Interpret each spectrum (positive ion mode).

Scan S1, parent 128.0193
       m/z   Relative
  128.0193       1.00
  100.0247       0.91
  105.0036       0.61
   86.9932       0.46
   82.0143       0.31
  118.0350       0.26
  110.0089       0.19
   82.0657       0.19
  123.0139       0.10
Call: Reads as magnesium adduct ion (MgC3H6NO3+). (p = 0.73). tR 38 s.

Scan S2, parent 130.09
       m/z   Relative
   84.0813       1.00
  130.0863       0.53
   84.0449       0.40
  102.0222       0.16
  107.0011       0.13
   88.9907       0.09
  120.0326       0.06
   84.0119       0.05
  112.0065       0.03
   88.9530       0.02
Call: No annotation. tR 38 s.

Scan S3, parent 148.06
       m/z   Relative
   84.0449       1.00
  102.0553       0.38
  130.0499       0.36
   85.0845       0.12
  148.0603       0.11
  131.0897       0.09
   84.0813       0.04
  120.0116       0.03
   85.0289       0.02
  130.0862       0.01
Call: Small ions: 130.0499 C5H8NO3+, 102.0553 C4H8NO2+, 84.0449 C4H6NO+. tR 38 s.

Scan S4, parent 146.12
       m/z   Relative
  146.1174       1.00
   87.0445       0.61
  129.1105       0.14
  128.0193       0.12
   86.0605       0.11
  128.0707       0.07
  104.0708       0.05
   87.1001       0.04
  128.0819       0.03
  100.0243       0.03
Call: Small ions: 87.0445 C4H7O2+, 86.0605 C4H8NO+. tR 41 s.

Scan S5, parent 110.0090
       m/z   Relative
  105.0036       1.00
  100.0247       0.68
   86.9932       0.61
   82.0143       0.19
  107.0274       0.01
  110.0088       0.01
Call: Reads as magnesium adduct ion (MgC3H4NO2+). (p = 0.96). tR 42 s.

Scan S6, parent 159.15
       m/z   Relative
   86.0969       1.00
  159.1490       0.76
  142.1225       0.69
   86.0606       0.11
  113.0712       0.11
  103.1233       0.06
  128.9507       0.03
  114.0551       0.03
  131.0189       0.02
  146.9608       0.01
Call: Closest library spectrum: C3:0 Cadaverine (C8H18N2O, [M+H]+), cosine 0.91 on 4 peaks; too weak to name it. Small ions: 103.1233 C5H15N2+, 86.0969 C5H12N+, 86.0606 C4H8NO+. tR 42 s.

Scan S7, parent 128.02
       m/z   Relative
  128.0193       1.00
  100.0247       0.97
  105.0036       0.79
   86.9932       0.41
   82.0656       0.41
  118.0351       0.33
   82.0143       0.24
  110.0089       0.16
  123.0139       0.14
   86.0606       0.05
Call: Reads as magnesium adduct ion (MgC3H6NO3+). (p = 0.67). tR 43 s.

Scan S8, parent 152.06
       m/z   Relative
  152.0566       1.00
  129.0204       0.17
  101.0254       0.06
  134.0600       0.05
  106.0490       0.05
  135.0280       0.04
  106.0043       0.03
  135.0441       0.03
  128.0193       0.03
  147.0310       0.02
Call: Unknown. tR 43 s.

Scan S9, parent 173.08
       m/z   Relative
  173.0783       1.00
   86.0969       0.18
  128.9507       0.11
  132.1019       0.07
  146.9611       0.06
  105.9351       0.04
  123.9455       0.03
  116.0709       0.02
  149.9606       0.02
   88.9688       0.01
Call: Reads as inorganic or metal-containing ion. This scan alone may not settle the call. (p = 0.78). tR 44 s.

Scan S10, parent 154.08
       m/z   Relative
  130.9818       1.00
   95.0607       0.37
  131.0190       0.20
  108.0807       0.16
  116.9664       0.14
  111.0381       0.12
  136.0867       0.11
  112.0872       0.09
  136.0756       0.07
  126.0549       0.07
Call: No annotation. tR 45 s.

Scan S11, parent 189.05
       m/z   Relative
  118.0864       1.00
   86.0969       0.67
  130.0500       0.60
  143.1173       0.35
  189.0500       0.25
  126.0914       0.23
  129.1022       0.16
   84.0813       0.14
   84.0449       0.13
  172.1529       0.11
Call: Small ions: 130.0500 C5H8NO3+, 84.0449 C4H6NO+. tR 46 s.

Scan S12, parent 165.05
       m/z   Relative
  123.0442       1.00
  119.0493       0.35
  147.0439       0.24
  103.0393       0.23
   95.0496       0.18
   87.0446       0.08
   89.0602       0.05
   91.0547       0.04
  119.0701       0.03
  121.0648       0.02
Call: Small ions: 87.0446 C4H7O2+. tR 47 s.

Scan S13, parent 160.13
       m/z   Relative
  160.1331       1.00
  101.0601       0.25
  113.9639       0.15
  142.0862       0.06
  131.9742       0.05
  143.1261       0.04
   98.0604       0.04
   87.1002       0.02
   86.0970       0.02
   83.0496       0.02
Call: Not annotated. tR 47 s.

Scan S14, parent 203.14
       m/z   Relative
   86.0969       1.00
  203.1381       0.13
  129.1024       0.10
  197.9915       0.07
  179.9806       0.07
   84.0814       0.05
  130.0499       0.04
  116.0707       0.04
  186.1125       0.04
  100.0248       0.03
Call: Small ions: 86.0969 C5H12N+, 84.0814 C5H10N+. tR 47 s.

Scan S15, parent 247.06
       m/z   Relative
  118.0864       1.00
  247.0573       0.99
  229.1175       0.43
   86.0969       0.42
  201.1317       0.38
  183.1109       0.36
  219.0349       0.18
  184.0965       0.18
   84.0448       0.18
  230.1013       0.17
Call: Small ions: 118.0864 C5H12NO2+, 86.0969 C5H12N+, 84.0448 C4H6NO+. tR 47 s.

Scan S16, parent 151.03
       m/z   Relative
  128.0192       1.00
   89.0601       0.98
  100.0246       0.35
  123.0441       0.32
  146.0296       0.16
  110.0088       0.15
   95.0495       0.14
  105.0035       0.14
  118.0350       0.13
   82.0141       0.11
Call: Small ions: 89.0601 C4H9O2+. tR 48 s.

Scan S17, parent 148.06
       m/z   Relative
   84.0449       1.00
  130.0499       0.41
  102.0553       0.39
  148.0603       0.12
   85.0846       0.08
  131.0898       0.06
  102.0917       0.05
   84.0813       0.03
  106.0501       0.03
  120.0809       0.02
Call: Small ions: 130.0499 C5H8NO3+, 102.0553 C4H8NO2+, 84.0449 C4H6NO+. tR 52 s.

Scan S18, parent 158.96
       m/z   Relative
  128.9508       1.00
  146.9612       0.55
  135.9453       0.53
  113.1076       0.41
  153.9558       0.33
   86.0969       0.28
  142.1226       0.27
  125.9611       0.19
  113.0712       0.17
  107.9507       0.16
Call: Reads as inorganic or metal-containing ion. (p = 0.80). tR 53 s.

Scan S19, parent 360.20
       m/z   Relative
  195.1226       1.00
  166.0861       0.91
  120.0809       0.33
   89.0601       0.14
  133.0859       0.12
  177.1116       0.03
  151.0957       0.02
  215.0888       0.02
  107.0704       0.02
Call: Small ions: 120.0809 C8H10N+, 89.0601 C4H9O2+. tR 53 s.

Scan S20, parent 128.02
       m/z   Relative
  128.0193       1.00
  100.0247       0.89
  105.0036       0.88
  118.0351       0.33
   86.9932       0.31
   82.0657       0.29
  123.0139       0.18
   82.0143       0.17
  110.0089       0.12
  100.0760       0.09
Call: Reads as magnesium adduct ion (MgC3H6NO3+). (p = 0.67). tR 55 s.

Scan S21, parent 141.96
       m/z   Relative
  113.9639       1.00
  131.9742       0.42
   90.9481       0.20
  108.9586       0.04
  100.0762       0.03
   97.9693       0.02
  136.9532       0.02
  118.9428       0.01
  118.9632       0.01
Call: Reads as inorganic or metal-containing ion. (p = 0.80). tR 56 s.

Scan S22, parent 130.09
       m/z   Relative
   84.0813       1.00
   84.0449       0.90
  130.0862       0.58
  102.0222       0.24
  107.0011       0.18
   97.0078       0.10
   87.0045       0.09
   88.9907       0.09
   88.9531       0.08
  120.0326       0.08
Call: Unknown. tR 57 s.

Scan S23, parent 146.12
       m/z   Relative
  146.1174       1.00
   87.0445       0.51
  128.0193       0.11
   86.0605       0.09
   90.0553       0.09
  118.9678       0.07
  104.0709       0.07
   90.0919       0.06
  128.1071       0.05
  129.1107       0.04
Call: Small ions: 90.0919 C4H12NO+, 87.0445 C4H7O2+, 86.0605 C4H8NO+. tR 57 s.

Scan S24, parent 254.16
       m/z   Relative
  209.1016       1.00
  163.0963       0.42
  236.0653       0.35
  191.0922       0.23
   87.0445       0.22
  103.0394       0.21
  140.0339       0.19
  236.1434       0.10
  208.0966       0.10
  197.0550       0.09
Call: Unassigned. tR 57 s.

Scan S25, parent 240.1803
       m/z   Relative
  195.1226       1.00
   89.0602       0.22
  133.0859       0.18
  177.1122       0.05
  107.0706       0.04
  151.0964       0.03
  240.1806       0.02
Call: No annotation. tR 57 s.

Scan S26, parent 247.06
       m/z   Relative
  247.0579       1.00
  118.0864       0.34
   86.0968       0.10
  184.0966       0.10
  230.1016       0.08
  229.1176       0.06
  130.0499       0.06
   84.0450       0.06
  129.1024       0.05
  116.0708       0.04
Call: Small ions: 130.0499 C5H8NO3+, 118.0864 C5H12NO2+, 116.0708 C5H10NO2+, 86.0968 C5H12N+, 84.0450 C4H6NO+. tR 57 s.

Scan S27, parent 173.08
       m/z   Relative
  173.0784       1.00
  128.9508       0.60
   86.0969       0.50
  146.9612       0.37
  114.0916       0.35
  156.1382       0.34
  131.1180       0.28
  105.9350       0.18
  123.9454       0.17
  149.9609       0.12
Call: Reads as inorganic or metal-containing ion. This scan alone may not settle the call. (p = 0.78). tR 58 s.

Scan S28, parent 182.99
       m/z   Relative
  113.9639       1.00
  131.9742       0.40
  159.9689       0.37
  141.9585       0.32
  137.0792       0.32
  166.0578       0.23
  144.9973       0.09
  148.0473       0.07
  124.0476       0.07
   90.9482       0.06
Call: Reads as inorganic or metal-containing ion. (p = 0.80). tR 58 s.

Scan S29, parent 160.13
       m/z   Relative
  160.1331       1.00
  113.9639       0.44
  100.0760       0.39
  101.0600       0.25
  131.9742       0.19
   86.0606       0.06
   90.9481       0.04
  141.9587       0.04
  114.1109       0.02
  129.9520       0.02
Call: No confident match or formula. tR 58 s.

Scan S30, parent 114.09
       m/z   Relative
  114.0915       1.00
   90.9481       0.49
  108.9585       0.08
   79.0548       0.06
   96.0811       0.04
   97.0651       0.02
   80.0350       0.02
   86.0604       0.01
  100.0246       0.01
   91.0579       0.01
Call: Small ions: 96.0811 C6H10N+. tR 58 s.

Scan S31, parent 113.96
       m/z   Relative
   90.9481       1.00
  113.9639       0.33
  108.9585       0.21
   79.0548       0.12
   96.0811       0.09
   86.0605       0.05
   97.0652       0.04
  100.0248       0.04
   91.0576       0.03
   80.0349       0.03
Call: Not annotated. tR 58 s.

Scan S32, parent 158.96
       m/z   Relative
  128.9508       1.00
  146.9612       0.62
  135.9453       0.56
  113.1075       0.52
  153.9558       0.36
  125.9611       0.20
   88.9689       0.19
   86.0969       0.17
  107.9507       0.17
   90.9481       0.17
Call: Reads as inorganic or metal-containing ion. (p = 0.80). tR 58 s.

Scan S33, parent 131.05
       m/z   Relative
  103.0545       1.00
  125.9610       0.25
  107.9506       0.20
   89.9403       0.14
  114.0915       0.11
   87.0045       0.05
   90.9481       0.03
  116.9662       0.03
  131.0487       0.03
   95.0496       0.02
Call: Small ions: 103.0545 C8H7+. tR 60 s.

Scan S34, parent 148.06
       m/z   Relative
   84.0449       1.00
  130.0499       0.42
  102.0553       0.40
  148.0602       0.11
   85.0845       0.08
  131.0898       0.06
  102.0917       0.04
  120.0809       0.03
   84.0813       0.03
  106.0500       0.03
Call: Small ions: 130.0499 C5H8NO3+, 102.0553 C4H8NO2+, 84.0449 C4H6NO+. tR 60 s.

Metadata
Source: Homo sapiens
Instrument: Q Exactive
Material: feces
Method: Q Exactive
Study: AMG SeedGrant
Keywords: fecal, American gut, uk gut
